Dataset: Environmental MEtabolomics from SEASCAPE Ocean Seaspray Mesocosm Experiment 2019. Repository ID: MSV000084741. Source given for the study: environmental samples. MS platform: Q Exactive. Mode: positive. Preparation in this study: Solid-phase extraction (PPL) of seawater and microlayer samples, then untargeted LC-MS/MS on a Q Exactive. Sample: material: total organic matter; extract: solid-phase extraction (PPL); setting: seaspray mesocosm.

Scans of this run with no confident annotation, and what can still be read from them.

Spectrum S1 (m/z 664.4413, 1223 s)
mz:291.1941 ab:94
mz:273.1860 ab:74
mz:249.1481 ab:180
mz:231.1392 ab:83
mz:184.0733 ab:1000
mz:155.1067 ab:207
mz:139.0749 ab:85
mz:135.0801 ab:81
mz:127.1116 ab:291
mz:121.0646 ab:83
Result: Fragments with one fitting formula: 155.1067 C9H15O2+, 135.0801 C9H11O+, 127.1116 C8H15O+, 121.0646 C8H9O+.

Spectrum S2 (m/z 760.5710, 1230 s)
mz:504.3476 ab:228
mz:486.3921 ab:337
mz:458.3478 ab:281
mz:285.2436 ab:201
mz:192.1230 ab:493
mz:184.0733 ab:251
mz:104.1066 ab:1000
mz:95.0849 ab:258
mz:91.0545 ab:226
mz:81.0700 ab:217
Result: Tentative composition C45H78NO8+.
Peaks:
81.0700 = C6H9+
91.0545 = C7H7+
95.0849 = C7H11+
104.1066 = C5H14NO+
184.0733 = C9H12O4+•
192.1230 = C8H18NO4+
458.3478 = C25H48NO6+

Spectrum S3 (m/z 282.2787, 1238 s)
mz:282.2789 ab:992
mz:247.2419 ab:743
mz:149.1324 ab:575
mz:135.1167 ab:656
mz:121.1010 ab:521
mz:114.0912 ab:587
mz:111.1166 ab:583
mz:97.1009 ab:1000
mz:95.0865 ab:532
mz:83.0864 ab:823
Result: A weak lead: FA 18:1 amide, C18H35NO, [M+H]+.
Peaks:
83.0864 = C6H11+
97.1009 = C7H13+
111.1166 = C8H15+
114.0912 = C6H12NO+
121.1010 = C9H13+
135.1167 = C10H15+
149.1324 = C11H17+
247.2419 = C18H31+
282.2789 = C18H36NO+ precursor

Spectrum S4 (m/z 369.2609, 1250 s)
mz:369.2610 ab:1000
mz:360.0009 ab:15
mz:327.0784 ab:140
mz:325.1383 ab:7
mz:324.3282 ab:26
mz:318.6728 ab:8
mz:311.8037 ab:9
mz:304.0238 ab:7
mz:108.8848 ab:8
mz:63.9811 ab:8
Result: Ion formula C19H38NaO5+; adduct and structure open. Another ion of the same compound would help confirm this.

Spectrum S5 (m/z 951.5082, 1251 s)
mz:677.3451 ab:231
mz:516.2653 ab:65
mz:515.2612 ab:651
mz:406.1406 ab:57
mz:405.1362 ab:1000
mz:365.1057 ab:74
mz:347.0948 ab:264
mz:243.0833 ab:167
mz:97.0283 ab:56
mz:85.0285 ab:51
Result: Fragments with one fitting formula: 97.0283 C5H5O2+, 85.0285 C4H5O2+.

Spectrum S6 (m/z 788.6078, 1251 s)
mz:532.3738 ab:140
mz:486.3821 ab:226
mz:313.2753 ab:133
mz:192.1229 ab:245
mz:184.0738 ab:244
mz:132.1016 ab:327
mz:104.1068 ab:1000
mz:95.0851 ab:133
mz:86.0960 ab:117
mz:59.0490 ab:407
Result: Tentative composition C40H86NO13+. This scan alone may not settle the call.
Peaks:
59.0490 = C3H7O+
95.0851 = C7H11+
184.0738 = C9H12O4+•
192.1229 = C8H18NO4+
313.2753 = C22H35N+•

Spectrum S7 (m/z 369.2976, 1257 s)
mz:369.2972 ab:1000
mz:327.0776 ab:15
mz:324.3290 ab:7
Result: Ion formula C20H42NaO4+; adduct and structure open. Another ion of the same compound would help confirm this.

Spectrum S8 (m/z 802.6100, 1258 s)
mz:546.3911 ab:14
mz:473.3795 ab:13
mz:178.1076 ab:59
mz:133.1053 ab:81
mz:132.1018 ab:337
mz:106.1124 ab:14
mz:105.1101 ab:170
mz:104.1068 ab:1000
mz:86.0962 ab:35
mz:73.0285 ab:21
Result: Tentative composition C48H82NO8+.

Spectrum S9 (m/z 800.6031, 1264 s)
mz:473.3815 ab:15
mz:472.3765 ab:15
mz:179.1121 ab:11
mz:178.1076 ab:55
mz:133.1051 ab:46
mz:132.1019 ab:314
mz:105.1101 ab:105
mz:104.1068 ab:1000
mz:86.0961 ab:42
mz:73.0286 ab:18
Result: Tentative composition C48H82NO8+.
Peaks:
86.0961 = C5H12N+
104.1068 = C5H14NO+
132.1019 = C6H14NO2+
178.1076 = C7H16NO4+

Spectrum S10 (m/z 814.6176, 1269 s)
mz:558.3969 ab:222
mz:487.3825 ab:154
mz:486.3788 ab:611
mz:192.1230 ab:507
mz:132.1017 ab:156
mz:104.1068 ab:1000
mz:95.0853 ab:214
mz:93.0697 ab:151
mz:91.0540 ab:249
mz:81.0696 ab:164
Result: Fragments with one fitting formula: 132.1017 C6H14NO2+, 104.1068 C5H14NO+, 95.0853 C7H11+, 93.0697 C7H9+, 91.0540 C7H7+, 81.0696 C6H9+. Often a marker: 104.1068 (choline), 91.0540 (benzyl or tropylium); isomers are possible.

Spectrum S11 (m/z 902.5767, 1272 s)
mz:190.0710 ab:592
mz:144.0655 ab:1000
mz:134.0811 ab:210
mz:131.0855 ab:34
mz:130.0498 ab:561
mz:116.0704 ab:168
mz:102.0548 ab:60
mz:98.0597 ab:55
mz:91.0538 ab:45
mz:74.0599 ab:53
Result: Fragments with one fitting formula: 144.0655 C6H10NO3+, 134.0811 C5H12NO3+, 130.0498 C5H8NO3+, 116.0704 C5H10NO2+, 102.0548 C4H8NO2+, 98.0597 C5H8NO+, 74.0599 C3H8NO+.

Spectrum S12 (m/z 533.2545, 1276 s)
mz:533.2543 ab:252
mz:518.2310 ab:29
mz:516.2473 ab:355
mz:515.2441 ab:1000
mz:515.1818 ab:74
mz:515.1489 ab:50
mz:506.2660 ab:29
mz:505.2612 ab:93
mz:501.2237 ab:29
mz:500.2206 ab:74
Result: Tentative composition C33H33N4O3+.
Peaks:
515.2441 = C33H31N4O2+
533.2543 = C33H33N4O3+ precursor

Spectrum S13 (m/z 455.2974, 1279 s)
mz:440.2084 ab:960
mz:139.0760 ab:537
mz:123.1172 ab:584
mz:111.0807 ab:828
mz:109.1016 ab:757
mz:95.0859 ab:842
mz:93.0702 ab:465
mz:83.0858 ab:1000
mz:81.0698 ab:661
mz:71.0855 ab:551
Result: Tentative composition C23H44NaO7+. Another ion of the same compound would help confirm this.
Peaks:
71.0855 = C5H11+
81.0698 = C6H9+
83.0858 = C6H11+
93.0702 = C7H9+
95.0859 = C7H11+
109.1016 = C8H13+
111.0807 = C7H11O+
123.1172 = C9H15+
139.0760 = C8H11O2+

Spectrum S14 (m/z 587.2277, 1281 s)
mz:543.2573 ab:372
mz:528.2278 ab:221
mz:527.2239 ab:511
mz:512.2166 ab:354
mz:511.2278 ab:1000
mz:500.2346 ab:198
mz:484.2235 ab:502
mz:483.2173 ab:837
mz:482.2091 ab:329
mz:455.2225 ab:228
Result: Tentative composition C35H31N4O5+. This scan alone may not settle the call.

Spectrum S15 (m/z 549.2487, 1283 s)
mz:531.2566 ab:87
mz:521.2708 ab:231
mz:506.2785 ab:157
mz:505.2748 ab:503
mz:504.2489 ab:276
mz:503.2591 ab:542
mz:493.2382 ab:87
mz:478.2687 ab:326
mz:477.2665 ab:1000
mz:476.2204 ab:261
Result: Tentative composition C33H33N4O4+. This scan alone may not settle the call.

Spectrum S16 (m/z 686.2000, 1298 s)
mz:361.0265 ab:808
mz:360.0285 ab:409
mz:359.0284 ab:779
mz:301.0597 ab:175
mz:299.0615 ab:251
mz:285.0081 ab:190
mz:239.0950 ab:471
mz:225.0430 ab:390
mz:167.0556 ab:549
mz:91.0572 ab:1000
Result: No annotation.

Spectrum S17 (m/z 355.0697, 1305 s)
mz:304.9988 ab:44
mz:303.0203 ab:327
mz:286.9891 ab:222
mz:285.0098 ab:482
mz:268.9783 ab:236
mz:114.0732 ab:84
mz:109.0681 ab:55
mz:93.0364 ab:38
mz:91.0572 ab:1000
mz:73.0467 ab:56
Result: Likely siloxane background ion.

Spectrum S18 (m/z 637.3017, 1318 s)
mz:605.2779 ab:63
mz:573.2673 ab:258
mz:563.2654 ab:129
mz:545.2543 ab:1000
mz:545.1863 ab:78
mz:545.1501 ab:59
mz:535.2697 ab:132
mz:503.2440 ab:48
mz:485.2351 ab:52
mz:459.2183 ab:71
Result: Likely formula C37H40N4O6 ([M+H]+, ion C37H41N4O6+). Likely class: Tetrapyrroles and derivatives. This scan alone may not settle the call.
Peaks:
459.2183 = C30H27N4O+
535.2697 = C33H35N4O3+
545.2543 = C34H33N4O3+
563.2654 = C34H35N4O4+
Possible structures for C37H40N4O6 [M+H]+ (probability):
C=Cc1c(C)c2cc3nc(c(CC(=O)OC)c4nc(cc5[nH]c(cc1[nH]2)c(C)c5CC)C(C)=C4C(=O)OC)C(=CCC(=O)OC)C3C: 23%
C=Cc1c(C)c2cc3nc(c(CCC(=O)OC)c4nc(cc5[nH]c(cc1[nH]2)c(C)c5CC)C(C)=C4C(=O)OC)C(CCC(=O)O)=C3C: 3%
other: 74%

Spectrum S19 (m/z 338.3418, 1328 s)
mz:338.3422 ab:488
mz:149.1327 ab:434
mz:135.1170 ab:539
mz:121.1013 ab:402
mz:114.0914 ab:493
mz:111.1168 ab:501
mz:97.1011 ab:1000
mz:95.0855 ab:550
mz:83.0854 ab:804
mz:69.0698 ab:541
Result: Likely formula C22H43NO ([M+H]+, ion C22H44NO+). Likely class: Fatty Acyls.
Peaks:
69.0698 = C5H9+
83.0854 = C6H11+
95.0855 = C7H11+
97.1011 = C7H13+
111.1168 = C8H15+
114.0914 = C6H12NO+
121.1013 = C9H13+
135.1170 = C10H15+
149.1327 = C11H17+
338.3422 = C22H44NO+ precursor

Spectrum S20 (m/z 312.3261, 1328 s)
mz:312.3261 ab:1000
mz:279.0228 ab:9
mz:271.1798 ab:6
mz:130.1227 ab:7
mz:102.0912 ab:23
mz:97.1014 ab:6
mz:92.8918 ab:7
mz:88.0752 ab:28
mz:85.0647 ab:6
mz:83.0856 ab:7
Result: Tentatively Icosanamide, CCCCCCCCCCCCCCCCCCCC(N)=O or a related isomer (C20H41NO, [M+H]+).
Peaks:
83.0856 = C6H11+
85.0647 = C5H9O+
88.0752 = C4H10NO+
97.1014 = C7H13+
102.0912 = C5H12NO+
130.1227 = C7H16NO+
312.3261 = C20H42NO+ precursor
Possible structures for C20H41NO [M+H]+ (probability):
Icosanamide, CCCCCCCCCCCCCCCCCCCC(N)=O: 34%
other: 66%

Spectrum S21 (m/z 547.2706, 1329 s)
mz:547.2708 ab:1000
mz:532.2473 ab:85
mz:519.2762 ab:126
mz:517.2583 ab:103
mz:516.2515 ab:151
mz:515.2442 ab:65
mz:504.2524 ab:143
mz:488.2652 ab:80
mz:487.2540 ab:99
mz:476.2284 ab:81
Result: Tentative composition C34H35N4O3+.

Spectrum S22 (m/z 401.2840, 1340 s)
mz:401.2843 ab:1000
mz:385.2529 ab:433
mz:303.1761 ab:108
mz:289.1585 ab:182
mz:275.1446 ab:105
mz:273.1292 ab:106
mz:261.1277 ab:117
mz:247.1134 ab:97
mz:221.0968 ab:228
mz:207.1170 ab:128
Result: Unknown.

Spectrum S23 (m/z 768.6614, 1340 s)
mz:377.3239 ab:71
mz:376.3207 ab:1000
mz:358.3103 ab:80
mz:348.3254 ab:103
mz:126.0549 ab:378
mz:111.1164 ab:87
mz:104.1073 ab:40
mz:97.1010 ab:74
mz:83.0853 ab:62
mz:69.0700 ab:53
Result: Tentative composition C48H86N3O4+.
Peaks:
69.0700 = C5H9+
83.0853 = C6H11+
97.1010 = C7H13+
104.1073 = C5H14NO+
111.1164 = C8H15+
126.0549 = C6H8NO2+
348.3254 = C23H42NO+
358.3103 = C24H40NO+
376.3207 = C24H42NO2+

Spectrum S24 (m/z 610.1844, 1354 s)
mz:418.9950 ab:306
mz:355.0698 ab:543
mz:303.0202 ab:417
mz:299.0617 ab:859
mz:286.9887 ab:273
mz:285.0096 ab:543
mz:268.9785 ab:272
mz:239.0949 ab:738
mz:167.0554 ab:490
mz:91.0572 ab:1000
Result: Likely siloxane background ion.

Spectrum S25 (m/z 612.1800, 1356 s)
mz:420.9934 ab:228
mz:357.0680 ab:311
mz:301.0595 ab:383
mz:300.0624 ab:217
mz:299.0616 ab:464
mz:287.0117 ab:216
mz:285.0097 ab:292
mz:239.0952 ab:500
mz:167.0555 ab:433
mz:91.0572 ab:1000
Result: Likely siloxane background ion. This scan alone may not settle the call.

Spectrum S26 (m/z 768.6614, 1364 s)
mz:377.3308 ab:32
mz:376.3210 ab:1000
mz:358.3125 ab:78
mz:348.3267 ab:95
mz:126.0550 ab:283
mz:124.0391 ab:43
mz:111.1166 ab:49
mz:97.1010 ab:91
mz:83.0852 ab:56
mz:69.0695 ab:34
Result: Tentative composition C48H86N3O4+.
Peaks:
83.0852 = C6H11+
97.1010 = C7H13+
111.1166 = C8H15+
124.0391 = C6H6NO2+
126.0550 = C6H8NO2+
348.3267 = C23H42NO+
376.3210 = C24H42NO2+

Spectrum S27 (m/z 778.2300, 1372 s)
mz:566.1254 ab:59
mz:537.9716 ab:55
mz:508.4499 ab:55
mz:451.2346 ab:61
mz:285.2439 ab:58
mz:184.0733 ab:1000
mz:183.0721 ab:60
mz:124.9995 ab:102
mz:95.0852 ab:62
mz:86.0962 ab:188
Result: Likely siloxane background ion. This scan alone may not settle the call.

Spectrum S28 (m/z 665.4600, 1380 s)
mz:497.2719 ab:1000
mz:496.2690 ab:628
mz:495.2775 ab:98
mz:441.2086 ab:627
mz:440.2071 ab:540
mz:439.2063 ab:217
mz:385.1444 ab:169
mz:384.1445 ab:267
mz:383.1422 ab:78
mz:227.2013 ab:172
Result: Ion formula C42H64O4P+; adduct and structure open. The selected precursor is its M+2 isotope peak.

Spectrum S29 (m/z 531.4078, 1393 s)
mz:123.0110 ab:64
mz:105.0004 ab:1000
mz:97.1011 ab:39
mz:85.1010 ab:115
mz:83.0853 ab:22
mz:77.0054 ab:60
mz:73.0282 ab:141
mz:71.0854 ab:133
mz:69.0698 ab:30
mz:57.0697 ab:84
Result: Likely CCCCCCCCCCCCOC(=O)CCSCCC(=O)OCCCCCCC(O)CCCCC or a close isomer (C30H58O5S, [M+H]+). Likely class: Carboxylic acids and derivatives.
Peaks:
57.0697 = C4H9+
71.0854 = C5H11+
73.0282 = C3H5O2+
77.0054 = C2H5OS+
85.1010 = C6H13+
105.0004 = C3H5O2S+
123.0110 = C3H7O3S+
Possible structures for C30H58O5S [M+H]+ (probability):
Didodecyl 3,3'-sulphinylbispropionate, CCCCCCCCCCCCOC(=O)CC[S+]([O-])CCC(=O)OCCCCCCCCCCCC: 30%
CCCCCCCCCCCCOC(=O)CCSCCC(=O)OCCCCCCC(O)CCCCC: 5%
CCCCCCCCCCCCOC(=O)CCSCC(O)C(=O)OCCCCCCCCCCCC: 4%
CC(C)CCCCCCCCCOC(=O)CC[S+]([O-])CCC(=O)OCCCCCCCCCC(C)C (in silico): 3%
CCCCCCCCCCCCOC(=O)CCSCCC(=O)OCCCCCCCCCCCCO (in silico): 3%
other: 55%

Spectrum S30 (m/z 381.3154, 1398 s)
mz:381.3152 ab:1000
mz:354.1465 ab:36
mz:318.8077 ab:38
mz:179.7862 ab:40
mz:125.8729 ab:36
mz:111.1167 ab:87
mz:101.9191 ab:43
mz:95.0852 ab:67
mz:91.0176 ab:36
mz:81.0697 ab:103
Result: Ion formula C27H41O+; adduct and structure open. Likely class: Steroids and steroid derivatives. This scan alone may not settle the call.
Peaks:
81.0697 = C6H9+
95.0852 = C7H11+
111.1167 = C8H15+
381.3152 = C27H41O+ precursor
Possible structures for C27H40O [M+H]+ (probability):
CC(C)CC=CC(C)C1CCC2C3C(=O)C=C4C=CCCC4(C)C3CCC12C (in silico): 10%
CC(C)=CCCC(C)C1CCC2C3C=CC4=CC(=O)CCC4(C)C3CCC12C: 4%
other: 86%
